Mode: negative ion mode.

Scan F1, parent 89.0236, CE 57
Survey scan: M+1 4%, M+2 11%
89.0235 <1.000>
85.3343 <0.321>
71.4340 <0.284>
Ion formula probably C3H5O3-. May be an in-source fragment. Retention time: 0.4 min.

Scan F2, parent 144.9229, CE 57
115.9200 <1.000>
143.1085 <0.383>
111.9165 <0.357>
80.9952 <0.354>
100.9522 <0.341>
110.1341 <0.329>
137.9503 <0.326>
Reads as inorganic or metal-containing ion. A better scan would help confirm this. The spectrum may be mixed. Retention time: 0.4 min.

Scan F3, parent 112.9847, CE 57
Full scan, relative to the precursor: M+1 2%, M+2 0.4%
68.9948 <1.000> CF3- (loss of CO2)
[M-H]- of C2HF3O2, probably Trifluoroacetic acid, O=C(O)C(F)(F)F. Likely class: Carboxylic acids and derivatives. A better scan would help confirm this. Retention time: 0.4 min.
Chance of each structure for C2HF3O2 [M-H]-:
  Trifluoroacetic acid, O=C(O)C(F)(F)F: 0.77
  not listed: 0.23

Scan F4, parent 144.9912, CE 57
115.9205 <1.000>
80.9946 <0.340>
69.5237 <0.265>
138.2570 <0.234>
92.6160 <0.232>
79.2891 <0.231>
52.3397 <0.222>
Ion formula probably C3HF4O2-. Some main peaks are unassigned, so the spectrum may be mixed. The spectrum may be mixed. Retention time: 0.4 min.

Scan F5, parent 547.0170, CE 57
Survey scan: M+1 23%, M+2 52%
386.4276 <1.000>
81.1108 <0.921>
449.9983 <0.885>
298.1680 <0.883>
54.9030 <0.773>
Ion formula probably C20H19O14S2-. Another ion of the same compound would help confirm this. Some main peaks are unassigned, so the spectrum may be mixed. Retention time: 0.4 min.

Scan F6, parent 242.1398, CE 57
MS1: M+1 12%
198.1497 <1.000> C11H20NO2- (loss of CO2)
162.0557 <0.216> C9H8NO2- (loss of C3H12O2)
170.1555 <0.062>
242.1413 <0.057>
147.0319 <0.048>
Ion formula probably C12H20NO4-. Retention time: 0.4 min.

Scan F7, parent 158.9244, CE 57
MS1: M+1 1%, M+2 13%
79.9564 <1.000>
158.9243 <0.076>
[M-H]- of CH4O3S3, probably (sulfodisulfanyl)methane, CSSS(=O)(=O)O. A better scan would help confirm this. Retention time: 0.4 min.
Chance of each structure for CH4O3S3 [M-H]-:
  (sulfodisulfanyl)methane, CSSS(=O)(=O)O: 0.73
  not listed: 0.27

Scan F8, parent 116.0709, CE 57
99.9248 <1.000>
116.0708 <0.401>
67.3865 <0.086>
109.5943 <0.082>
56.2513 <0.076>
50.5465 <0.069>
The ion is C5H10NO2-. A better scan would help confirm this. The spectrum may be mixed. Retention time: 0.4 min.

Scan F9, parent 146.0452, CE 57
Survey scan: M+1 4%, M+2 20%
102.0550 <1.000> C4H8NO2- (loss of CO2)
128.0344 <0.582> C5H6NO3- (loss of H2O)
88.0356 <0.261>
105.9841 <0.251>
[M-H]- of C5H9NO4; best candidate, uncertain: glutamic acid, NC(CCC(=O)O)C(=O)O. Retention time: 0.4 min.
Chance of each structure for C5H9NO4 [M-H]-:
  glutamic acid, NC(CCC(=O)O)C(=O)O: 0.58
  3-Aminopentanedioic acid, NC(CC(=O)O)CC(=O)O: 0.04
  threo-beta-Methylaspartic acid, CC(C(=O)O)C(N)C(=O)O: 0.03
  not listed: 0.35

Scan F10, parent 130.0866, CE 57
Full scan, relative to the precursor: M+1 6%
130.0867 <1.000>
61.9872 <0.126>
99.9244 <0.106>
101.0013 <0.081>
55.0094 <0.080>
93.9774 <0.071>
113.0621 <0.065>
Ion formula probably C6H12NO2-. Retention time: 0.4 min.

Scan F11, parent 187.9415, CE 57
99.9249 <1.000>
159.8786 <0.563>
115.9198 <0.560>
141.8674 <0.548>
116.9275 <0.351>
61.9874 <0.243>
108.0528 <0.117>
Reads as inorganic or metal-containing ion. Retention time: 0.4 min.

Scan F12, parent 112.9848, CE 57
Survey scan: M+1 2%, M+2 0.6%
68.9948 <1.000> CF3- (loss of CO2)
[M-H]- of C2HF3O2, probably Trifluoroacetic acid, O=C(O)C(F)(F)F. Likely class: Carboxylic acids and derivatives. A better scan would help confirm this. Retention time: 0.3 min.
Chance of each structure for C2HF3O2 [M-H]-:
  Trifluoroacetic acid, O=C(O)C(F)(F)F: 0.78
  not listed: 0.22

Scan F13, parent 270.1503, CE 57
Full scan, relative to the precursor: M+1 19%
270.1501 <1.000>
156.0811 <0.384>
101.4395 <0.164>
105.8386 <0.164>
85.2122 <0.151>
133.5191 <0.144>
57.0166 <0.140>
Ion formula probably C17H20NO2-. A better scan would help confirm this. Retention time: 0.4 min.

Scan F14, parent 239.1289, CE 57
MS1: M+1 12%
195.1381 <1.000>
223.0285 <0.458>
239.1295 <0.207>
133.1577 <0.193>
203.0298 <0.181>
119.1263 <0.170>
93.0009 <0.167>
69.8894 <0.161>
Ion formula probably C13H19O4-. Some main peaks are unassigned, so the spectrum may be mixed. Retention time: 0.4 min.

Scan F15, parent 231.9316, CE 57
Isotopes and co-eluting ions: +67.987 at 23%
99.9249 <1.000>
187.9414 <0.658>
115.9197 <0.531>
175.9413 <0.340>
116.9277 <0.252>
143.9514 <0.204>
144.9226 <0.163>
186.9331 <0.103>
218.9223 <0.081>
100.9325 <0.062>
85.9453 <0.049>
Reads as inorganic or metal-containing ion. Retention time: 0.3 min.

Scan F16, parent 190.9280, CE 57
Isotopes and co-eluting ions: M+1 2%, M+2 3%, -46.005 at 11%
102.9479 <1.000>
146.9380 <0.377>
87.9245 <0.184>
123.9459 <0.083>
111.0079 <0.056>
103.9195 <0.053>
Reads as inorganic or metal-containing ion. Retention time: 0.3 min.

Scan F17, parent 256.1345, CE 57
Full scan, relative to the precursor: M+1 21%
142.0654 <1.000> C10H8N- (loss of C6H10O2)
256.1343 <0.904> C16H18NO2- precursor
108.0809 <0.200> C7H10N- (loss of C9H8O2)
70.9398 <0.073>
203.7986 <0.065>
203.7764 <0.057>
Ion formula probably C16H18NO2-. Retention time: 0.4 min.

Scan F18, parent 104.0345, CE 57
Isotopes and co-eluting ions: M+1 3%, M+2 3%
74.0238 <1.000> C2H4NO2- (loss of CH2O)
72.0080 <0.670> C2H2NO2- (loss of CH4O)
104.0345 <0.411> C3H6NO3- precursor
[M-H]- of C3H7NO3; best candidate, uncertain: SERINE, NC(CO)C(=O)O. A better scan would help confirm this. Retention time: 0.4 min.
Chance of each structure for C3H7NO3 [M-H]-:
  SERINE, NC(CO)C(=O)O: 0.69
  2,3-dihydroxypropanamide, NC(=O)C(O)CO: 0.08
  not listed: 0.23

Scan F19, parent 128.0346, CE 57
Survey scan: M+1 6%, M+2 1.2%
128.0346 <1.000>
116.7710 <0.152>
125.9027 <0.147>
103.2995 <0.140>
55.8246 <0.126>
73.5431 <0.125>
The ion is C5H6NO3-. A better scan would help confirm this. Retention time: 0.4 min.

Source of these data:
MS platform: Thermo Q Exactive HF hybrid Orbitrap
Treatment: Buflomedilhydrochloride
Material: bacterial growth medium
Medium: Brain Heart Infusion
Run type: medium control
Dose: 20 µM
Sample: sample source: bacterial growth media
Dataset: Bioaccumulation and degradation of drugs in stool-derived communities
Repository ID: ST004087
